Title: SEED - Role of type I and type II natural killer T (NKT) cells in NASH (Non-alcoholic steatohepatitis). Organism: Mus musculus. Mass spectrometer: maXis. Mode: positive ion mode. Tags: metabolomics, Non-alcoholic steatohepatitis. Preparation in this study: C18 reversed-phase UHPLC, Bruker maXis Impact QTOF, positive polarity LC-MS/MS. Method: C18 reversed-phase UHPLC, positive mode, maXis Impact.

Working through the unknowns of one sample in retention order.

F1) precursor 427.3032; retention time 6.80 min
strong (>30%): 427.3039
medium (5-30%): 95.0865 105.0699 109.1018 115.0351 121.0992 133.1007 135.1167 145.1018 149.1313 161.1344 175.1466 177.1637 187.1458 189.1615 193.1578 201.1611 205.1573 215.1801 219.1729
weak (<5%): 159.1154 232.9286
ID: By mass alone: 145.1018 C11H13+, 135.1167 C10H15+, 133.1007 C10H13+, 109.1018 C8H13+, 105.0699 C8H9+. Formula: undetermined. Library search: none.

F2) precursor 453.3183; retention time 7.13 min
strong (>30%): 453.3200 [C24H46NaO6+ (precursor)]
medium (5-30%): 95.0850 [C7H11+] 107.0866 115.0360 [C3H8NaO3+] 121.1033 133.1013 [C10H13+] 135.1174 [C10H15+] 147.1176 [C11H15+] 175.1497 261.1849 361.2736 [C23H37O3+ loss of CH9NaO3]
weak (<5%): 109.1014 [C8H13+] 123.1156 125.0988 145.1024 149.1336 153.0896 [C7H14NaO2+] 159.1194 173.1307 199.1475 [C15H19+] 219.1748 [C15H23O+] 437.3373
ID: Likely formula C24H46O6 ([M+Na]+, ion C24H46NaO6+). A better scan would help confirm this.

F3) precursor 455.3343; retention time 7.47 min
strong (>30%): 455.3342 [C24H48NaO6+ (precursor)]
medium (5-30%): 115.0369 [C3H8NaO3+]
weak (<5%): 131.0027 135.1154 149.0136 149.1323 [C11H17+] 167.0258 199.1362 208.1400 229.1960 [C17H25+] 236.1554 240.1691 357.2277 363.2858 [C21H40NaO3+ loss of C3H8O3] 364.2910 379.2511 387.2628 388.2599 405.2709 406.2738 423.3239
ID: Likely formula C24H48O6 ([M+Na]+, ion C24H48NaO6+).

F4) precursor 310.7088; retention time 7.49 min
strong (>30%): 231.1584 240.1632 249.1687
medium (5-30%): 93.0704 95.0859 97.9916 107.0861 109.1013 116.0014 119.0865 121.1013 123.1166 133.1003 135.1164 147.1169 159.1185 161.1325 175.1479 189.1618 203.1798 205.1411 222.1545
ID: By mass alone: 109.1013 C8H13+, 107.0861 C8H11+, 95.0859 C7H11+, 93.0704 C7H9+. Formula: undetermined. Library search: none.

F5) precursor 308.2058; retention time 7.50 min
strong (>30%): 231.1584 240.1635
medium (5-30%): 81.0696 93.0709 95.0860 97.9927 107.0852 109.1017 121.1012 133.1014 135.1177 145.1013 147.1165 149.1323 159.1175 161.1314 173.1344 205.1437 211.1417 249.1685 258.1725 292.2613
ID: By mass alone: 149.1323 C11H17+, 147.1165 C11H15+, 145.1013 C11H13+, 133.1014 C10H13+, 121.1012 C9H13+, 109.1017 C8H13+, 107.0852 C8H11+, 95.0860 C7H11+, 81.0696 C6H9+. Formula: undetermined. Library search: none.

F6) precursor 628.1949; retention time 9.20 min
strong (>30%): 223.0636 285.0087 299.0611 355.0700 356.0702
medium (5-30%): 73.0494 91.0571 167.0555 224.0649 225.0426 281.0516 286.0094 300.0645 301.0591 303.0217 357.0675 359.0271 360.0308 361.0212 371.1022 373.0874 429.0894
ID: Reads as siloxane background ion.

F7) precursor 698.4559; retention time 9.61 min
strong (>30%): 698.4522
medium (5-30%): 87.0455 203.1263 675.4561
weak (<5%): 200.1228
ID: Reads as siloxane background ion. A better scan would help confirm this.

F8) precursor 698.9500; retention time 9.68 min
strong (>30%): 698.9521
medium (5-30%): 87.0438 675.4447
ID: Reads as siloxane background ion. A better scan would help confirm this.
